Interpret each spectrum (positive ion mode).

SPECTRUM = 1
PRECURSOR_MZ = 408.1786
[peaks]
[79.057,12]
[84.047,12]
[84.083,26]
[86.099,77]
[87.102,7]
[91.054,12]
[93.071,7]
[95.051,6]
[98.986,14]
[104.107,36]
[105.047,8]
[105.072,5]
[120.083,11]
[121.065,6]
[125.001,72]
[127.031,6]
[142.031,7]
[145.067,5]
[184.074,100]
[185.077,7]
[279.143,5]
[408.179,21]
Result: Best ion formula, uncertain: C17H31NO8P+. RT = 2.3 min

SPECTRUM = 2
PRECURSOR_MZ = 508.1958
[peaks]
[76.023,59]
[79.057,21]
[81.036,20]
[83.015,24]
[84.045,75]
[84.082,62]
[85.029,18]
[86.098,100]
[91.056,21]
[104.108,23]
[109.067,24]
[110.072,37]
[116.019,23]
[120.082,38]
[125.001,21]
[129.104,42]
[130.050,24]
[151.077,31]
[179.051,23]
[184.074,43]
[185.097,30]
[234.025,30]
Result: Fragments with one fitting formula: 104.108 C5H14NO+, 91.056 C7H7+, 86.098 C5H12N+, 84.082 C5H10N+, 84.045 C4H6NO+, 83.015 C4H3O2+. Commonly read as 104.108 (choline), 91.056 (benzyl or tropylium), 84.082 (lysine or pipecolate immonium), though other structures fit. Candidate ion formulas, none certain: C20H34N3O10S+ (score 0.10, explains 92%). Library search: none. RT = 2.3 min

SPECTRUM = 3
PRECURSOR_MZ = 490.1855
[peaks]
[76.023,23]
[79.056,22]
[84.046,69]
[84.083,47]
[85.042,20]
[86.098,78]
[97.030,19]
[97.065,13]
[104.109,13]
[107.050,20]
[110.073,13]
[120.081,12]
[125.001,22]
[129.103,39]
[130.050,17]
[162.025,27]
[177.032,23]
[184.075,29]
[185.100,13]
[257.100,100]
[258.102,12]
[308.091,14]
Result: Fragments with one fitting formula: 104.109 C5H14NO+, 97.030 C5H5O2+, 86.098 C5H12N+, 85.042 C3H5N2O+, 84.046 C4H6NO+, 79.056 C6H7+. Commonly read as 84.046 (glutamate or glutamine fragment), though other structures fit. Formula: undetermined. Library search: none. RT = 2.3 min

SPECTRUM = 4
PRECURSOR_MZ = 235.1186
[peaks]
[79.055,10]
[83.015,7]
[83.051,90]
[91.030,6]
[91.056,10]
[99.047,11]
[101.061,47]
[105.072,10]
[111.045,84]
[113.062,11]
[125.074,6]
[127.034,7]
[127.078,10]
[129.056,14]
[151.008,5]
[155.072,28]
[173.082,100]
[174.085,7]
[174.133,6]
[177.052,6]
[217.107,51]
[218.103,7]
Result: Tentatively bis(2-hydroxyethyl) hexanedioate, O=C(CCCCC(=O)OCCO)OCCO (C10H18O6, [M+H]+). Likely class: Fatty Acyls. RT = 2.3 min.
Chance of each structure for C10H18O6 [M+H]+: bis(2-hydroxyethyl) hexanedioate, O=C(CCCCC(=O)OCCO)OCCO (0.68); other (0.32)

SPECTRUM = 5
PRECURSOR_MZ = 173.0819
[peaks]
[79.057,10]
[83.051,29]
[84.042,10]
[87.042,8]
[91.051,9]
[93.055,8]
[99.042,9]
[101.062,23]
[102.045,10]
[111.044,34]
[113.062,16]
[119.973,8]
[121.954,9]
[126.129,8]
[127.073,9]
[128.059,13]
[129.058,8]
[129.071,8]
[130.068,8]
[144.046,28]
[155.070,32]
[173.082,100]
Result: Neutral losses: C2H4O2 to 113.062. Best ion formula, uncertain: C8H13O4+. Possibly formed in the source. RT = 2.3 min

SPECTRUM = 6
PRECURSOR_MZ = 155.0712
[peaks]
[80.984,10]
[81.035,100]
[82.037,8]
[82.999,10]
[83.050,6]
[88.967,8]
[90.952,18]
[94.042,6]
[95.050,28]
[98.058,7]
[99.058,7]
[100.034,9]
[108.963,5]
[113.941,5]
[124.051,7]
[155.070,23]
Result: Neutral losses: C2H4O2 to 95.050. Ion C8H11O3+, likely [M+H]+ of C8H10O3; structure open. A better scan would help confirm this. RT = 2.3 min.
Chance of each structure for C8H10O3 [M+H]+: methyl 3-(furan-2-yl)propanoate, COC(=O)CCc1ccco1 (0.30); other (0.70)

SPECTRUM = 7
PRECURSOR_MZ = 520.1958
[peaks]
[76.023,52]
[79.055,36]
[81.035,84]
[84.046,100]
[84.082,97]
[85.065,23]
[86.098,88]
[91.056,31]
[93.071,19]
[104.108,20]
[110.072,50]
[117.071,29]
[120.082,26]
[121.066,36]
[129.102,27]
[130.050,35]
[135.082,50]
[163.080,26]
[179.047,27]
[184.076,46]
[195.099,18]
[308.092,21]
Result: Fragments with one fitting formula: 120.082 C8H10N+, 117.071 C9H9+, 104.108 C5H14NO+, 91.056 C7H7+, 86.098 C5H12N+, 84.082 C5H10N+, 84.046 C4H6NO+, 79.055 C6H7+. Commonly read as 120.082 (phenylalanine immonium), 104.108 (choline), 91.056 (benzyl or tropylium), though other structures fit. Formula: undetermined. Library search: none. RT = 2.3 min

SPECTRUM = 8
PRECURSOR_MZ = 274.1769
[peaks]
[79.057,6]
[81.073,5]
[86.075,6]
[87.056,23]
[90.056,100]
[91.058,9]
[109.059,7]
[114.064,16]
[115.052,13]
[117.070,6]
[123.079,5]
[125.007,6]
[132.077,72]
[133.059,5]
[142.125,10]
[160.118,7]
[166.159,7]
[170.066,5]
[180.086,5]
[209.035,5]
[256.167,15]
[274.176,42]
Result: Best ion formula, uncertain: C12H24N3O4+. Likely class: Carboxylic acids and derivatives. A better scan would help confirm this. RT = 2.3 min

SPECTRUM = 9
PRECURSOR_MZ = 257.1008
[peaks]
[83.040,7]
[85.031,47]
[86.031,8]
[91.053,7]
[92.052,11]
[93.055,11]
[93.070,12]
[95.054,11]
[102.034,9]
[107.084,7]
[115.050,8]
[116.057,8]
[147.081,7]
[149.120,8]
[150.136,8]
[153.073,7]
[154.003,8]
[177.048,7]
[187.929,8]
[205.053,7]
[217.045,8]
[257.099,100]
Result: Fragments with one fitting formula: 115.050 C4H7N2O2+, 93.055 C3H9O3+. Formula: undetermined. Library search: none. RT = 2.3 min

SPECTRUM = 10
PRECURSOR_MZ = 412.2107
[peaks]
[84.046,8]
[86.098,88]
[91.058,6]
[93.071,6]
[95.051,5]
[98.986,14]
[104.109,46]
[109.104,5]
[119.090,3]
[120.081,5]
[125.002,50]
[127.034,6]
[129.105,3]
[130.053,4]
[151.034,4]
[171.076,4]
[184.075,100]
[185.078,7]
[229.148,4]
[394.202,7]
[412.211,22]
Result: Tentatively the lipid LPC 9:1;O (C17H34NO8P, [M+H]+). RT = 2.3 min

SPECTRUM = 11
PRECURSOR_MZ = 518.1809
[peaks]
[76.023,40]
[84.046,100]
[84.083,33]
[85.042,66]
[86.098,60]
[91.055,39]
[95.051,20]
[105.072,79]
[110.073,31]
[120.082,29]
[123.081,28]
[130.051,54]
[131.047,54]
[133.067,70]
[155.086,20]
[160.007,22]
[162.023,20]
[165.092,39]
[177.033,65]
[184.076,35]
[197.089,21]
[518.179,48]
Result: Fragments with one fitting formula: 120.082 C8H10N+, 105.072 C8H9+, 95.051 C6H7O+, 91.055 C7H7+, 86.098 C5H12N+, 85.042 C3H5N2O+, 84.083 C5H10N+, 84.046 C4H6NO+. Commonly read as 120.082 (phenylalanine immonium), 91.055 (benzyl or tropylium), 84.083 (lysine or pipecolate immonium), though other structures fit. Formula: undetermined. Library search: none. RT = 2.3 min

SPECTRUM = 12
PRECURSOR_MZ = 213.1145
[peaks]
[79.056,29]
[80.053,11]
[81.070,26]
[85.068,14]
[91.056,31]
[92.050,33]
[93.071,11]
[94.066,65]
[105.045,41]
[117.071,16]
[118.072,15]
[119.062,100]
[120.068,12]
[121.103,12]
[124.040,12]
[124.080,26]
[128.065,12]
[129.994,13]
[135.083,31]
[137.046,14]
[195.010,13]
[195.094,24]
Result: Best ion formula, uncertain: C12H13N4+. RT = 2.4 min.
Chance of each structure for C12H12N4 [M+H]+: 4,4'-diaminoazobenzene, Nc1ccc(N=Nc2ccc(N)cc2)cc1 (0.25); other (0.75)

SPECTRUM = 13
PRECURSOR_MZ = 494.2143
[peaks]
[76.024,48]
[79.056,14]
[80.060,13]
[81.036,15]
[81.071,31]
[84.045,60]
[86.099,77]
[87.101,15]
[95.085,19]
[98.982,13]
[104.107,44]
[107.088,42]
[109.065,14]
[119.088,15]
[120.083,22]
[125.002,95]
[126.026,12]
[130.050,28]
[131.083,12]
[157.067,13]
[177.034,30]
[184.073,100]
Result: Fragments with one fitting formula: 120.083 C8H10N+, 104.107 C5H14NO+, 81.071 C6H9+, 79.056 C6H7+. Commonly read as 120.083 (phenylalanine immonium), 104.107 (choline), though other structures fit. Formula: undetermined. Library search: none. RT = 2.4 min

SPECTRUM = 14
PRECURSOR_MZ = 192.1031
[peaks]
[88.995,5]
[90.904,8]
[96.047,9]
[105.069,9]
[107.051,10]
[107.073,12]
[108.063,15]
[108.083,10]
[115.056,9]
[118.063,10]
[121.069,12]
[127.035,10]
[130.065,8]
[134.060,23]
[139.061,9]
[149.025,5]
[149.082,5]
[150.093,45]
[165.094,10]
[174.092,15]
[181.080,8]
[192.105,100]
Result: Neutral losses: HCN to 165.094, C2H2O to 150.093. The ion is C11H14NO2+. RT = 2.4 min

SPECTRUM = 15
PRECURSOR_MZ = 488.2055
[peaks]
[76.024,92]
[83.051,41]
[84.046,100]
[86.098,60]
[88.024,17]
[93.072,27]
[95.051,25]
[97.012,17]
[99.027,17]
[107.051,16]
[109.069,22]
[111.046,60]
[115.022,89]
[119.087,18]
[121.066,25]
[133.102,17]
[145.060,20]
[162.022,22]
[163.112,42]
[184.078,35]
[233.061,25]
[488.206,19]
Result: Fragments with one fitting formula: 133.102 C10H13+, 119.087 C9H11+, 111.046 C6H7O2+, 95.051 C6H7O+, 93.072 C7H9+, 86.098 C5H12N+, 84.046 C4H6NO+, 83.051 C5H7O+. Commonly read as 86.098 (leucine or isoleucine immonium), 84.046 (glutamate or glutamine fragment), though other structures fit. Formula: undetermined. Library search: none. RT = 2.4 min

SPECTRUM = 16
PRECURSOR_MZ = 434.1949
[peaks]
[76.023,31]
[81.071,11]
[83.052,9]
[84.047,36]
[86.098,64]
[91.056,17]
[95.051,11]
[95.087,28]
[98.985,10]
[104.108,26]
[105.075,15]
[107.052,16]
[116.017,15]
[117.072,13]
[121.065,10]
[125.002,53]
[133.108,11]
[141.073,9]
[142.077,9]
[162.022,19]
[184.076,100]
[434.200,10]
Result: Fragments with one fitting formula: 117.072 C9H9+, 104.108 C5H14NO+, 95.087 C7H11+, 91.056 C7H7+, 86.098 C5H12N+, 81.071 C6H9+. Commonly read as 104.108 (choline), 91.056 (benzyl or tropylium), though other structures fit. Candidate ion formulas, none certain: C18H32N3O7S+ (score 0.16, explains 80%). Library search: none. RT = 2.4 min

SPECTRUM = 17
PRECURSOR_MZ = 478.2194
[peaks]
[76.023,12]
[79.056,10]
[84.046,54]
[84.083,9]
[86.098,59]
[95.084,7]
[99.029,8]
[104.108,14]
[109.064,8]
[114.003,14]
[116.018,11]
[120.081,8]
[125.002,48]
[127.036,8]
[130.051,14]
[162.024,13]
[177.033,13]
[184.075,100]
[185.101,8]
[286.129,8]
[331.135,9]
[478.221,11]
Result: Fragments with one fitting formula: 104.108 C5H14NO+, 86.098 C5H12N+, 84.083 C5H10N+, 84.046 C4H6NO+, 79.056 C6H7+. Commonly read as 84.046 (glutamate or glutamine fragment), though other structures fit. Formula: undetermined. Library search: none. RT = 2.4 min

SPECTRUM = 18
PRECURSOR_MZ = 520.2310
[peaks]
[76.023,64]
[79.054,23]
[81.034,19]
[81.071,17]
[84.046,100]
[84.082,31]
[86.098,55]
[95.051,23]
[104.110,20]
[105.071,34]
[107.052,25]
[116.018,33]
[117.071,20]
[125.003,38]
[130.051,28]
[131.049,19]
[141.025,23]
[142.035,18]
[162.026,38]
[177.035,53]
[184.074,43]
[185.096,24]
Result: Fragments with one fitting formula: 117.071 C9H9+, 105.071 C8H9+, 95.051 C6H7O+, 86.098 C5H12N+, 84.082 C5H10N+, 84.046 C4H6NO+, 81.071 C6H9+. Commonly read as 84.082 (lysine or pipecolate immonium), 84.046 (glutamate or glutamine fragment), though other structures fit. Formula: undetermined. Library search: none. RT = 2.4 min

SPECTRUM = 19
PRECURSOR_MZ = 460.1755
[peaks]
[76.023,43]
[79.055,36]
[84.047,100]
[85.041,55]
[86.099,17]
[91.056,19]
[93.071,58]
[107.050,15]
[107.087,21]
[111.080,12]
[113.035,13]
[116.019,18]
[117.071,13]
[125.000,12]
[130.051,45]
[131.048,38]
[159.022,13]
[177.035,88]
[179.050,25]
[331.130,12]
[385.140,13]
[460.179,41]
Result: Best ion formula, uncertain: C19H30N3O8S+. RT = 2.4 min.
Chance of each structure for C19H29N3O8S [M+H]+: CCC=CC=CC(CC(=O)O)SCC(NC(=O)CCC(N)C(=O)O)C(=O)NCC(=O)O (in silico) (0.10); other (0.90)

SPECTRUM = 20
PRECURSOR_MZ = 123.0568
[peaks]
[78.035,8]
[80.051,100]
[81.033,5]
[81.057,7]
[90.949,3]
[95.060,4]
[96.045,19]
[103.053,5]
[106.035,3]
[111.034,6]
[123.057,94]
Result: Neutral losses: HNCO to 80.051. Fragments with one fitting formula: 80.051 C5H6N+, 78.035 C5H4N+. Formula: undetermined. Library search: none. RT = 2.4 min

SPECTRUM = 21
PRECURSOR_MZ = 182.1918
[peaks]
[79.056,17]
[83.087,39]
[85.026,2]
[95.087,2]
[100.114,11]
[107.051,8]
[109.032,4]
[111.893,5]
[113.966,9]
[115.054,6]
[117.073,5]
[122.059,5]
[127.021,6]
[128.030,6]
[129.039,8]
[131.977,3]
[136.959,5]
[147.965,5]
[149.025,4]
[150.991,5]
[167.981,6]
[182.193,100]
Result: Best ion formula, uncertain: C12H24N+. A better scan would help confirm this. RT = 2.4 min

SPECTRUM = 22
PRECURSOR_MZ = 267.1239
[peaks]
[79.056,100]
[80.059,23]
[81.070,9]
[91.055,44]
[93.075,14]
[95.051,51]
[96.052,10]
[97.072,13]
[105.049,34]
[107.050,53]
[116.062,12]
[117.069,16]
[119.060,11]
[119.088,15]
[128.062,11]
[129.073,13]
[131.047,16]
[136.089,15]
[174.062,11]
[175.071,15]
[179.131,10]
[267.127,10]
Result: Best ion formula, uncertain: C14H19O5+. RT = 2.4 min

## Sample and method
Species: Mus musculus
MS platform: maXis
Health: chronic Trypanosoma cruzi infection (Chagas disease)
Material: heart tissue
Data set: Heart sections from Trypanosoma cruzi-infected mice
